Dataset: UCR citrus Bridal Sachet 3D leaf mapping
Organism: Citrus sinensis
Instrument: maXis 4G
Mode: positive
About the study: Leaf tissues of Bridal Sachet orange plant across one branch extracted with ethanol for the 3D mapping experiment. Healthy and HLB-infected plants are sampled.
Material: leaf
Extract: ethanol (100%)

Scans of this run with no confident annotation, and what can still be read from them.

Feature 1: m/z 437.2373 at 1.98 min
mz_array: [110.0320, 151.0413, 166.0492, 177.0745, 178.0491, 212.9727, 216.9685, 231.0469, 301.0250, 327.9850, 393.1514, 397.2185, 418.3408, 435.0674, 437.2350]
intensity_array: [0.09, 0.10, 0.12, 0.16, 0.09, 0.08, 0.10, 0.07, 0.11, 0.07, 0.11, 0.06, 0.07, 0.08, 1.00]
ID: Ion formula C18H38NaO10+; adduct and structure open. This ion alone may not settle the call.

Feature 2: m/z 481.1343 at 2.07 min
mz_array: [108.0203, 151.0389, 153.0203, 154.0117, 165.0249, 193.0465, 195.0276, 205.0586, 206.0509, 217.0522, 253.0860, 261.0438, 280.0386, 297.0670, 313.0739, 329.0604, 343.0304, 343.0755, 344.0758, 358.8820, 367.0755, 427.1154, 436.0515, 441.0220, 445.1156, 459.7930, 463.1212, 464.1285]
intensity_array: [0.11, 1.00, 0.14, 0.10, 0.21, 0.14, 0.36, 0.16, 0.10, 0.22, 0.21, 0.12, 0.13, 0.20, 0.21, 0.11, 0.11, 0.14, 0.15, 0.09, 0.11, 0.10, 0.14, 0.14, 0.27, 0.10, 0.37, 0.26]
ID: Tentative composition C22H25O12+. This ion alone may not settle the call.
Peak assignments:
151.0389: C8H7O3+
195.0276: C9H7O5+
253.0860: C16H13O3+
261.0438: C6H13O11+
313.0739: C10H17O11+
343.0304: C13H11O11+
445.1156: C22H21O10+
463.1212: C22H23O11+

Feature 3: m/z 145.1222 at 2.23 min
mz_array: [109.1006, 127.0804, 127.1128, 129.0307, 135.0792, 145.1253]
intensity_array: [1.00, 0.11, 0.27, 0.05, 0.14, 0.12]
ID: Likely formula C8H16O2 ([M+H]+, ion C8H17O2+).
Peak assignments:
109.1006: C8H13+
127.1128: C8H15O+

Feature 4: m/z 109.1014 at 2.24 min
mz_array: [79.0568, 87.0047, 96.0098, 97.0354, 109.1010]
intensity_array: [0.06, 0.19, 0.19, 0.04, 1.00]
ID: Tentative composition C8H13+. This scan alone may not settle the call.

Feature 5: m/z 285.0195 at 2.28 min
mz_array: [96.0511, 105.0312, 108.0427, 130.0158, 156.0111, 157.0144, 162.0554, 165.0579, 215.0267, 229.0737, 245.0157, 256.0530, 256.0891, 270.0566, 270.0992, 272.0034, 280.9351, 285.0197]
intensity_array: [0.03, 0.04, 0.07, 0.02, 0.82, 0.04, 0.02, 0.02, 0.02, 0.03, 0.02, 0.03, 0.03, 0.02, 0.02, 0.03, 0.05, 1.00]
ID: [M+H]+ of C10H9ClN4O2S; best candidate, uncertain: Sulfachloropyridazine, Nc1ccc(S(=O)(=O)Nc2ccc(Cl)nn2)cc1.
Chance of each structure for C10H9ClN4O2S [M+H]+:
0.63 Sulfachloropyridazine, Nc1ccc(S(=O)(=O)Nc2ccc(Cl)nn2)cc1
0.37 something else
Peak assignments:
156.0111: C6H6NO2S+
285.0197: precursor

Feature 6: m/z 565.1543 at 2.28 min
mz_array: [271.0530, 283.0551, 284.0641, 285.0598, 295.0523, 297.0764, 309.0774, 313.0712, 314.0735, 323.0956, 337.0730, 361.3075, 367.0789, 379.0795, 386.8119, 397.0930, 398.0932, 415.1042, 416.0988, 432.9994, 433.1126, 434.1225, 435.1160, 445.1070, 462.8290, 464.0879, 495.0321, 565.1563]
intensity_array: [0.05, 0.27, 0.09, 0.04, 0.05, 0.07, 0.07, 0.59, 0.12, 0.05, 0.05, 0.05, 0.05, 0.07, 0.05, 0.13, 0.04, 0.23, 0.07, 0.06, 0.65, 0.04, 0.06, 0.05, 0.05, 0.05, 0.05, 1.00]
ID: Tentatively O=c1cc(-c2ccc(O)cc2)oc2c(C3OC(CO)C(O)C(O)C3OC3OC(CO)C(O)C3O)c(O)cc(O)c12 or a related isomer (C26H28O14, [M+H]+).
Chance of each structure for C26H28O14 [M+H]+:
0.10 Isovitexin 2''-O-arabinoside, O=c1cc(-c2ccc(O)cc2)oc2cc(O)c(C3OC(CO)C(O)C(O)C3OC3OCC(O)C(O)C3O)c(O)c12
0.06 O=c1cc(-c2ccc(O)cc2)oc2c(C3OC(CO)C(O)C(O)C3OC3OCC(O)C(O)C3O)c(O)cc(O)c12
0.04 O=c1cc(-c2ccc(O)cc2)oc2c(C3OC(CO)C(O)C(O)C3OC3OC(CO)C(O)C3O)c(O)cc(O)c12
0.80 something else
Peak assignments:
297.0764: C17H13O5+
313.0712: C17H13O6+
323.0956: C12H19O10+
337.0730: C12H17O11+
367.0789: C20H15O7+
433.1126: C21H21O10+
445.1070: C22H21O10+
565.1563: precursor

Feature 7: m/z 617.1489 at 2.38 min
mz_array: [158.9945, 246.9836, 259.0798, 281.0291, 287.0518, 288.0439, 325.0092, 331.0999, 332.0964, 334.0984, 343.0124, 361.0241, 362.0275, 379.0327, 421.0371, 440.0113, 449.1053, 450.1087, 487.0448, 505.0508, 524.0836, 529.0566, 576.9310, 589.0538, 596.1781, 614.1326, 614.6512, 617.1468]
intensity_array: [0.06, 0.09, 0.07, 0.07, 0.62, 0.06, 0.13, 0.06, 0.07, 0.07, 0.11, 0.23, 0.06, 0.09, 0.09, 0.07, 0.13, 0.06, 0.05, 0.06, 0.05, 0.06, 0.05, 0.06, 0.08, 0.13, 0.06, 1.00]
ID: Tentative composition C27H30NaO15+. This scan alone may not settle the call.
Peak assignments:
281.0291: C12H9O8+
487.0448: C20H16NaO13+
529.0566: C22H18NaO14+
617.1468: precursor

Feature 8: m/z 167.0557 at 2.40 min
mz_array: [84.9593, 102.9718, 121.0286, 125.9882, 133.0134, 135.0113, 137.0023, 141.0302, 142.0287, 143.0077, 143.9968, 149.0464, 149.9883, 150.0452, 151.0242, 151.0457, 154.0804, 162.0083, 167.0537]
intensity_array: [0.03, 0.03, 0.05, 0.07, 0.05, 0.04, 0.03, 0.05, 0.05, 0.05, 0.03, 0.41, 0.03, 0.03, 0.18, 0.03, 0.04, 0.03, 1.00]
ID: Tentative composition C5H11O6+. This scan alone may not settle the call.

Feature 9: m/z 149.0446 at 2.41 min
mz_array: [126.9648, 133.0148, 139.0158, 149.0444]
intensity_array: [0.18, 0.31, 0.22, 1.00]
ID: Tentative composition C5H9O5+. This scan alone may not settle the call.

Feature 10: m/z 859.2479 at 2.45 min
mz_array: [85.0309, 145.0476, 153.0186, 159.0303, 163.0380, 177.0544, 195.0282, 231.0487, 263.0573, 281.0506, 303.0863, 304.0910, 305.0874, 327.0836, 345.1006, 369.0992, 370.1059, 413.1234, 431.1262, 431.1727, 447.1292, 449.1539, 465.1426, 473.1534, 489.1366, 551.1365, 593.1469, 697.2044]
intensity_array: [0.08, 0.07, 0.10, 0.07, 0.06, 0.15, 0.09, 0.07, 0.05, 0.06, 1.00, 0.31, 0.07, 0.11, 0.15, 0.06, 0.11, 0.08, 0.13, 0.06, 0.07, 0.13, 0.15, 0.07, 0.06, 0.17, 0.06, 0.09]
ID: Likely formula C37H46O23 ([M+H]+, ion C37H47O23+). Class: Flavonoids.
Peak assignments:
145.0476: C6H9O4+
153.0186: C7H5O4+
163.0380: C9H7O3+
177.0544: C10H9O3+
195.0282: C9H7O5+
231.0487: C9H11O7+
281.0506: C9H13O10+
303.0863: C16H15O6+
305.0874: C12H17O9+
327.0836: C18H15O6+
345.1006: C11H21O12+
369.0992: C13H21O12+
431.1262: C29H19O4+
489.1366: C24H25O11+
551.1365: C25H27O14+
593.1469: C27H29O15+

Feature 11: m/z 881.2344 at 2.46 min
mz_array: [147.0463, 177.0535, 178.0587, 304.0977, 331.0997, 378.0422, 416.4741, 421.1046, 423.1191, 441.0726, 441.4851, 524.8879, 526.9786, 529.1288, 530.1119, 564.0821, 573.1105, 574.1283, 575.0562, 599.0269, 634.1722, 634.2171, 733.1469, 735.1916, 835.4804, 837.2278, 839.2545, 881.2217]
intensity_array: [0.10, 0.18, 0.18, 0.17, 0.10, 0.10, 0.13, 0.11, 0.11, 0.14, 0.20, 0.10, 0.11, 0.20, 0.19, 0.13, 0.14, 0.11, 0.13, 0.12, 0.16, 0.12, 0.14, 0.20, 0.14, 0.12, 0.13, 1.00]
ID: Tentative composition C37H46NaO23+. This ion alone may not settle the call.
Peak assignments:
177.0535: C10H9O3+
599.0269: C17H20NaO22+
881.2217: precursor

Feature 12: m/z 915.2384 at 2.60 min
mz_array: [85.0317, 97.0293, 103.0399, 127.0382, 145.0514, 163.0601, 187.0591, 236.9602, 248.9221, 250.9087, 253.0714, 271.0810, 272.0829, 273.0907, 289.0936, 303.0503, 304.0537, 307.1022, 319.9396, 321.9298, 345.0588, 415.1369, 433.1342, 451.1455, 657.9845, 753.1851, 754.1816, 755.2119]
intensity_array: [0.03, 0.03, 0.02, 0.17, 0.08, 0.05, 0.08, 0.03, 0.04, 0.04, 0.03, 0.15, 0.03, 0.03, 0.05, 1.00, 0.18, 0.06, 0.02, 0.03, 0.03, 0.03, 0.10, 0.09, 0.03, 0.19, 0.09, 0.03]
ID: Likely formula C39H46O25 ([M+H]+, ion C39H47O25+).
Peak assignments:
127.0382: C6H7O3+
163.0601: C6H11O5+
187.0591: C8H11O5+
271.0810: C12H15O7+
303.0503: C15H11O7+
307.1022: C12H19O9+
433.1342: C18H25O12+
753.1851: C33H37O20+

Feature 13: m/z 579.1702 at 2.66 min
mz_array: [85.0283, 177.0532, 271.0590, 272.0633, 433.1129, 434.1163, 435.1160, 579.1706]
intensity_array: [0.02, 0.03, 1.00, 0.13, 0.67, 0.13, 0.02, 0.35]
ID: Tentatively Isorhoifolin, CC1OC(OCC2OC(Oc3cc(O)c4c(=O)cc(-c5ccc(O)cc5)oc4c3)C(O)C(O)C2O)C(O)C(O)C1O or a related isomer (C27H30O14, [M+H]+).
Chance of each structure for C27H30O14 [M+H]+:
0.68 Isorhoifolin, CC1OC(OCC2OC(Oc3cc(O)c4c(=O)cc(-c5ccc(O)cc5)oc4c3)C(O)C(O)C2O)C(O)C(O)C1O
0.32 something else
Peak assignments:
271.0590: C15H11O5+
433.1129: C21H21O10+
579.1706: precursor

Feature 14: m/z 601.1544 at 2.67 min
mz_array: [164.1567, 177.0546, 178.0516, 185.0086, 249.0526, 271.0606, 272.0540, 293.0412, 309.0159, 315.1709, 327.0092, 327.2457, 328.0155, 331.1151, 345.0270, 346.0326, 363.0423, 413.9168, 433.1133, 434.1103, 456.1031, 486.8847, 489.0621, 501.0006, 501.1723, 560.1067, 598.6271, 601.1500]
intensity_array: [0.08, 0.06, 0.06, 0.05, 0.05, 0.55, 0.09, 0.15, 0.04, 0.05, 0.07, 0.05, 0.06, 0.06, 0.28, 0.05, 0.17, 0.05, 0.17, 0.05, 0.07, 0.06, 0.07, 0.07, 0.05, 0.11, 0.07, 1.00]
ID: Tentative composition C27H30NaO14+. This scan alone may not settle the call.
Chance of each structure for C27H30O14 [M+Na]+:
0.12 CC1OC(OCC2OC(Oc3cc(O)c4c(=O)c(O)c(-c5ccccc5)oc4c3)C(O)C(O)C2O)C(O)C(O)C1O
0.07 CC1OC(OCC2OC(Oc3c(O)cc4oc(-c5ccccc5)cc(=O)c4c3O)C(O)C(O)C2O)C(O)C(O)C1O
0.06 CC1OC(OCC2OC(Oc3ccc4oc(-c5ccc(O)cc5)cc(=O)c4c3O)C(O)C(O)C2O)C(O)C(O)C1O
0.04 7,3',4'-Trihydroxyflavone 7-rutinoside, CC1OC(OCC2OC(Oc3ccc4c(=O)cc(-c5ccc(O)c(O)c5)oc4c3)C(O)C(O)C2O)C(O)C(O)C1O
0.71 something else
Peak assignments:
177.0546: C10H9O3+
185.0086: C7H5O6+
271.0606: C15H11O5+
433.1133: C21H21O10+
601.1500: precursor

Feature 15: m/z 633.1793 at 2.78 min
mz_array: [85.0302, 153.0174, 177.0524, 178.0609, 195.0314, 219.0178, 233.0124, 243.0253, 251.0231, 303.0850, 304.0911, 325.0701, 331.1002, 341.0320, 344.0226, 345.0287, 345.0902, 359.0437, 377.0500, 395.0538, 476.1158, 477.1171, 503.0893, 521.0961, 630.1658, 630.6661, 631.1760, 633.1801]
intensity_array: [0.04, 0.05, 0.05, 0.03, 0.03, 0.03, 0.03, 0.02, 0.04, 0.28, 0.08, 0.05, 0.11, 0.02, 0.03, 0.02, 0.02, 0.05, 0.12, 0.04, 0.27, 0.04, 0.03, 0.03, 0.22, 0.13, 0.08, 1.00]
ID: [M+Na]+ of C28H34O15; probably COc1cc(C2CC(=O)c3c(O)cc(OC4OC(CO)C(O)C(O)C4OC4OC(C)C(O)C(O)C4O)cc3O2)ccc1O or a near isomer.
Chance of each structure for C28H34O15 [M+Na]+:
0.30 Hesperidin, COc1ccc(C2CC(=O)c3c(O)cc(OC4OC(COC5OC(C)C(O)C(O)C5O)C(O)C(O)C4O)cc3O2)cc1O
0.09 Neohesperidin, COc1ccc(C2CC(=O)c3c(O)cc(OC4OC(CO)C(O)C(O)C4OC4OC(C)C(O)C(O)C4O)cc3O2)cc1O
0.07 Clematin, COc1cc(C2CC(=O)c3c(O)cc(OC4OC(COC5OC(C)C(O)C(O)C5O)C(O)C(O)C4O)cc3O2)ccc1O
0.05 COc1cc(C2CC(=O)c3c(O)cc(OC4OC(CO)C(O)C(O)C4OC4OC(C)C(O)C(O)C4O)cc3O2)ccc1O
0.04 COc1ccc(C=CC(=O)c2c(O)cc(OC3OC(CO)C(O)C(O)C3OC3OC(C)C(O)C(O)C3O)cc2O)cc1O
0.45 something else
Peak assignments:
153.0174: C7H5O4+
233.0124: C4H9O11+
243.0253: C11H8NaO5+
251.0231: C4H11O12+
395.0538: C15H16NaO11+

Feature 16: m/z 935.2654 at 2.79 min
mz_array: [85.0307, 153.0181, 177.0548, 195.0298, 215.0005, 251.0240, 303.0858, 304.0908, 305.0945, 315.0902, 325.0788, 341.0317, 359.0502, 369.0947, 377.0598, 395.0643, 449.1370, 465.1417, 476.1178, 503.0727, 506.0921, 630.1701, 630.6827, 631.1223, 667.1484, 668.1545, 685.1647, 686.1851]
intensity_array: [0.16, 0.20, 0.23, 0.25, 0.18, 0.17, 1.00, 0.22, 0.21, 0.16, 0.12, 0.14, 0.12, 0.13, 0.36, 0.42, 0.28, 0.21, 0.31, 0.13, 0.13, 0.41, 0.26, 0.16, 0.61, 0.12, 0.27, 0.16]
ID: Tentative composition C39H51O26+.
Peak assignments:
153.0181: C7H5O4+
177.0548: C10H9O3+
195.0298: C9H7O5+
215.0005: C4H7O10+
251.0240: C4H11O12+
303.0858: C16H15O6+
305.0945: C23H13O+
315.0902: C10H19O11+
341.0317: C10H13O13+
369.0947: C20H17O7+
395.0643: C10H19O16+
449.1370: C29H21O5+
631.1223: C18H31O24+

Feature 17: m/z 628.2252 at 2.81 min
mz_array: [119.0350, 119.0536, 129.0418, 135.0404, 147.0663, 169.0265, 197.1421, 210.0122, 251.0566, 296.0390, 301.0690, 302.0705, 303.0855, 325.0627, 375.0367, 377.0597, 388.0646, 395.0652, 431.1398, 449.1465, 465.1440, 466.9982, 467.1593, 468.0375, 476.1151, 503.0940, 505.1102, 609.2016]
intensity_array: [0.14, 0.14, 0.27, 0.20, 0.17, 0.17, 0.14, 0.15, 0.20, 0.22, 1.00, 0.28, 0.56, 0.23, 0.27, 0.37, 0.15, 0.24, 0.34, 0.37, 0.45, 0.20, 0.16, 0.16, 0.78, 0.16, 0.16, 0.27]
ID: Tentative composition C28H38NO15+.
Peak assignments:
296.0390: C12H10NO8+
301.0690: C16H13O6+
303.0855: C16H15O6+
375.0367: C10H15O15+
431.1398: C15H27O14+

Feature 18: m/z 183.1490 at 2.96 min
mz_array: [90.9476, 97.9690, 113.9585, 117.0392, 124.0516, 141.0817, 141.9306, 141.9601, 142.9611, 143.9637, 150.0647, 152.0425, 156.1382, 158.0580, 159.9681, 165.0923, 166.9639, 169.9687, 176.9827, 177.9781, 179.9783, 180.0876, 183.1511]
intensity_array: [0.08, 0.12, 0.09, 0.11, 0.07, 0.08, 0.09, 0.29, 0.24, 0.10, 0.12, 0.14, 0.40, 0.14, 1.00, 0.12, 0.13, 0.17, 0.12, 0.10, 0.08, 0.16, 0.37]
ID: Ion formula C10H19N2O+; adduct and structure open. This scan alone may not settle the call. Much of the strong signal is not assigned to this ion.

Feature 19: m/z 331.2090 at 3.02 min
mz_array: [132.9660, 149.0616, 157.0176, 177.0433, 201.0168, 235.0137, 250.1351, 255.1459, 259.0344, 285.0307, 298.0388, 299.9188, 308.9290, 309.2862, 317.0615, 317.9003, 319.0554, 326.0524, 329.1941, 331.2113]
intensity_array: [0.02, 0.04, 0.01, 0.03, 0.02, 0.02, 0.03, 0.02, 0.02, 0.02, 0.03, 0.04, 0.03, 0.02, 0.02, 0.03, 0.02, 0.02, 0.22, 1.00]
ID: Ion formula C15H32NaO6+; adduct and structure open. This ion alone may not settle the call.
